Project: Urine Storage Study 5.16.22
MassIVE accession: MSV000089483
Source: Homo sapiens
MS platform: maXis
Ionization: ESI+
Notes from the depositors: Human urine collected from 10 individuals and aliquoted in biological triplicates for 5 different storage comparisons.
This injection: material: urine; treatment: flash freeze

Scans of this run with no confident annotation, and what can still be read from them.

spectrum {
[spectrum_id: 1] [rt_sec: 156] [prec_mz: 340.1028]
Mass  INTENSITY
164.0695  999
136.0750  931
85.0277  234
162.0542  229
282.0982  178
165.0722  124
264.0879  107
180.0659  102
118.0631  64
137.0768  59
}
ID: C15H18NO8+; most likely C15H17NO8 as [M+H]+. No structure assigned.
Assigned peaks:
  85.0277 C4H5O2+
  118.0631 C8H8N+
  136.0750 C8H10NO+
  162.0542 C9H8NO2+
  164.0695 C9H10NO2+
Candidates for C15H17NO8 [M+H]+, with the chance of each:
  C=CC(=O)Nc1ccc(OC2OC(C(=O)O)C(O)C(O)C2O)cc1 0.05
  6-Hydroxy-5-methoxyindole glucuronide, COc1cc2cc[nH]c2cc1OC1OC(C(=O)O)C(O)C(O)C1O 0.05
  5-Hydroxy-6-methoxyindole glucuronide, COc1cc2[nH]ccc2cc1OC1OC(C(=O)O)C(O)C(O)C1O 0.04
  not listed 0.86

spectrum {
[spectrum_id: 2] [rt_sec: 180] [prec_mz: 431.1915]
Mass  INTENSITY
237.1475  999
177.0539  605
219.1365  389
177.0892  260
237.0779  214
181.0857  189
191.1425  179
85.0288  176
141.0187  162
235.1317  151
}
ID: C20H31O10+; most likely C20H30O10 as [M+H]+. No structure assigned.
Assigned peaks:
  85.0288 C4H5O2+
  177.0539 C10H9O3+
  177.0892 C11H13O2+
  181.0857 C10H13O3+
  191.1425 C13H19O+
  219.1365 C14H19O2+
  235.1317 C14H19O3+
  237.1475 C14H21O3+

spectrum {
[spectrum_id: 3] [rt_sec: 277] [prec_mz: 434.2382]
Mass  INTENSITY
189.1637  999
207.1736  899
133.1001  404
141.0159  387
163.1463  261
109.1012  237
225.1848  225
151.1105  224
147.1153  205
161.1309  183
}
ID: Low-mass fragments fit 161.1309 C12H17+, 147.1153 C11H15+, 133.1001 C10H13+, 109.1012 C8H13+. Formula: undetermined. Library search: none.

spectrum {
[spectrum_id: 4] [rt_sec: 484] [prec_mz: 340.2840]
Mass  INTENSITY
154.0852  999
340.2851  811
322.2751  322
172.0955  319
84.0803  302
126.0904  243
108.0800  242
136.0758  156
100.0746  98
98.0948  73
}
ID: C20H38NO3+; most likely C20H37NO3 as [M+H]+. No structure assigned.
Assigned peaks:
  84.0803 C5H10N+
  98.0948 C6H12N+
  100.0746 C5H10NO+
  108.0800 C7H10N+
  126.0904 C7H12NO+
  136.0758 C8H10NO+
  154.0852 C8H12NO2+
  172.0955 C8H14NO3+
  340.2851 C20H38NO3+ (precursor)

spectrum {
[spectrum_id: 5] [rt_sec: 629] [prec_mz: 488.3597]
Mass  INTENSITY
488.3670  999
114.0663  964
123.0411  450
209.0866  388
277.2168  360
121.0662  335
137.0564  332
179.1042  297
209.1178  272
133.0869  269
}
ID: Ion formula probably C26H50NO7+. This scan alone may not settle the call.
Assigned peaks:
  179.1042 C11H15O2+
  209.1178 C15H15N+•
